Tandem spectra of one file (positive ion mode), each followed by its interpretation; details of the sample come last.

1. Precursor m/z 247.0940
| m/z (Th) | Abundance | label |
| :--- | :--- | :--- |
| 95.086 | 3 | C7H11+ |
| 105.070 | 3 | C8H9+ |
| 107.086 | 3 | C8H11+ |
| 111.044 | 3 | C6H7O2+ |
| 113.060 | 3 | C6H9O2+ |
| 115.075 | 3 | C6H11O2+ |
| 119.085 | 4 | C9H11+ |
| 121.101 | 4 |  |
| 123.081 | 3 |  |
| 124.087 | 55 |  |
| 131.070 | 3 | C6H11O3+ |
| 145.101 | 3 |  |
| 159.117 | 4 |  |
| 187.111 | 4 |  |
| 187.148 | 4 |  |
| 201.127 | 4 |  |
| 229.122 | 4 |  |
| 247.094 | 100 | precursor |
Result: Likely formula C12H16O4 ([M+Na]+, ion C12H16NaO4+). Another ion of the same compound would help confirm this. (p = 0.80). Elutes at 6.8 min.

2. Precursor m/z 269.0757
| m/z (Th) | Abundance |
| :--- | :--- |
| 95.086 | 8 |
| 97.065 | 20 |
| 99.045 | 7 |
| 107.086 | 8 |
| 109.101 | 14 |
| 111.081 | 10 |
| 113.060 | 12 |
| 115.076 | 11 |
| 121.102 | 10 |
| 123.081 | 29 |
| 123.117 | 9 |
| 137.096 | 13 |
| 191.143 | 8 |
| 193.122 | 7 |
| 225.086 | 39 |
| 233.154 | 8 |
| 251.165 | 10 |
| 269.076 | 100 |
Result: Precursor loses CO2 to 225.086. Small ions: 115.076 C6H11O2+, 113.060 C6H9O2+, 111.081 C7H11O+, 99.045 C5H7O2+, 97.065 C6H9O+. No formula scored well. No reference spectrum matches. Elutes at 6.8 min.

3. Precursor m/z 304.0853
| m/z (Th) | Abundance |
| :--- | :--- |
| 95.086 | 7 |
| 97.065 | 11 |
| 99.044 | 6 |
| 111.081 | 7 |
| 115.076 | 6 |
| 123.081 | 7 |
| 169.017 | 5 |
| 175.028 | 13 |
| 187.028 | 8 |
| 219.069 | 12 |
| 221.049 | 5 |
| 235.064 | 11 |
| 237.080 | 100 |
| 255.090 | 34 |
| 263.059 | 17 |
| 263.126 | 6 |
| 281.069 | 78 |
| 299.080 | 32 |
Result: Small ions: 115.076 C6H11O2+, 111.081 C7H11O+, 99.044 C5H7O2+, 97.065 C6H9O+, 95.086 C7H11+. No formula scored well. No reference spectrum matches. Elutes at 6.8 min.

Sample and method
Source given for the study: environmental samples
Mass spectrometer: Q Exactive
Sample metadata: method: positive mode
Title: Environmental Metabolomics from California Redtide April/May 2020
